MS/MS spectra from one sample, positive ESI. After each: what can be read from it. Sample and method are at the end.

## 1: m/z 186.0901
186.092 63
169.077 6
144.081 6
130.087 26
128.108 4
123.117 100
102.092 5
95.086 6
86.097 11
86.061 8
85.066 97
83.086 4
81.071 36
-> By mass alone: 144.081 C10H10N+, 102.092 C5H12NO+, 95.086 C7H11+, 86.097 C5H12N+, 86.061 C4H8NO+, 85.066 C5H9O+, 81.071 C6H9+. No formula scored well. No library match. Observed at 3.7 min.

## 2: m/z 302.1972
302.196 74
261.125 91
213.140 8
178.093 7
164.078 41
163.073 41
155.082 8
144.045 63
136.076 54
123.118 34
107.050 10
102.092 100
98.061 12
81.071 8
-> By mass alone: 123.118 C9H15+, 102.092 C5H12NO+, 98.061 C5H8NO+, 81.071 C6H9+. No formula scored well. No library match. Observed at 3.7 min.

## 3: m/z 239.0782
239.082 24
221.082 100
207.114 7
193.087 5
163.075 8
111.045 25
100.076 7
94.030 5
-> By mass alone: 111.045 C6H7O2+, 100.076 C5H10NO+. No formula scored well. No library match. Observed at 3.7 min.

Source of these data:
The study covers: Epicoccum, Bacillus
Mass spectrometer: Q Exactive
Preparation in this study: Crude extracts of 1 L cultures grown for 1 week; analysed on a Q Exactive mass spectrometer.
Study design: Crude extracts of fungal and bacterial strains isolated from citrus trees under high citrus greening (HLB) pressure were profiled by LC-MS. All strains inhibited Liberibacter crescens in vitro. The design has no replicated comparison groups.
Run details: time: 1 week; material: crude extract of culture
Study: Florida Citrus Strains crude extracts - 02212020
Keywords: citrus
Repository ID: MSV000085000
